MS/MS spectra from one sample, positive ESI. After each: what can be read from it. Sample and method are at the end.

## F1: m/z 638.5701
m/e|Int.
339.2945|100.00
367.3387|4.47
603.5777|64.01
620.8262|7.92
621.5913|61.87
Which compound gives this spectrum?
Ion formula probably C39H76NO5+. Much of the strong signal is not assigned to this ion. tR 1407 s.

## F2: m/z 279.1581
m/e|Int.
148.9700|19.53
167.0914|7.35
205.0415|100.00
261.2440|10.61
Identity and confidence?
Composition C16H23O4+; not identified further. A better scan would help confirm this. Much of the strong signal is not assigned to this ion. tR 1412 s.

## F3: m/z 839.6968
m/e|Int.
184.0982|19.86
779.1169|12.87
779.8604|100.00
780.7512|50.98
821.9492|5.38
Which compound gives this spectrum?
Ion formula probably C49H96N2O6P+. A better scan would help confirm this. Much of the strong signal is not assigned to this ion. tR 1423 s.

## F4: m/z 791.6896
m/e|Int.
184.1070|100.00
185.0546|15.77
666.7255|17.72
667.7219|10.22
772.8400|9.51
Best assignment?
Ion formula probably C45H94N2O6P+. The selected precursor is its M+2 isotope peak. tR 1427 s.

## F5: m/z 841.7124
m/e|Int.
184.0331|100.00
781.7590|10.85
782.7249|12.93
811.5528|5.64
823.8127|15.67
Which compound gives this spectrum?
Ion formula probably C49H98N2O6P+. A better scan would help confirm this. Much of the strong signal is not assigned to this ion. tR 1439 s.

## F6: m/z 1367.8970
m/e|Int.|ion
121.1011|4.72|C9H13+
135.1169|4.42|C10H15+
176.9925|4.54|C3H7NaO5P+
237.2215|9.07|C16H29O+
256.9587|11.88|C3H8NaO8P2+
274.9694|100.00|C3H10NaO9P2+
519.4409|5.30|C33H59O4+
547.4719|77.15|
548.4753|8.72|
575.5035|4.86|
821.4346|4.95|
What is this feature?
Ion formula probably C73H134NaO17P2+. Confidence 0.59. tR 1441 s.

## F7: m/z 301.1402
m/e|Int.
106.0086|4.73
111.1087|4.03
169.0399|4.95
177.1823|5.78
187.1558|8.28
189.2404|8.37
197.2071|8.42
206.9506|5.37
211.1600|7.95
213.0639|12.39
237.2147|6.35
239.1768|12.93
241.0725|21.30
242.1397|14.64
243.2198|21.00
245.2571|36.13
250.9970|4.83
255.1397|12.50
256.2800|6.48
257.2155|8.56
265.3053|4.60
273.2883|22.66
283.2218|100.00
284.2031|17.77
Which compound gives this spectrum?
Ion formula probably C16H22NaO4+. A better scan would help confirm this. Much of the strong signal is not assigned to this ion. tR 1442 s.

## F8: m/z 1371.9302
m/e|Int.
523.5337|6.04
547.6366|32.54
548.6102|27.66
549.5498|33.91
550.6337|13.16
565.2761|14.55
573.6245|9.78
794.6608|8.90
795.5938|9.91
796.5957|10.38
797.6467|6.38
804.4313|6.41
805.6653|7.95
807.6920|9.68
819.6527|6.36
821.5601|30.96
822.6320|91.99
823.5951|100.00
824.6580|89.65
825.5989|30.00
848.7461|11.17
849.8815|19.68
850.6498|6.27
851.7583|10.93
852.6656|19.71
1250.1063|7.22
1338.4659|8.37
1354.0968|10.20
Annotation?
Ion formula probably C75H137O17P2+. This ion alone may not settle the call. Much of the strong signal is not assigned to this ion. tR 1444 s.

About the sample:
Organism or sample type: Homo sapiens
Instrument: LTQ Orbitrap Velos
Sample metadata: material: hepatocarcinoma cell line cells; time: 72 h; extract: chloroform/methanol lipid phase (MPLEx); treatment: mock infection (no virus); method: lipidomics LC-MS/MS positive mode, LTQ Orbitrap Velos
Study: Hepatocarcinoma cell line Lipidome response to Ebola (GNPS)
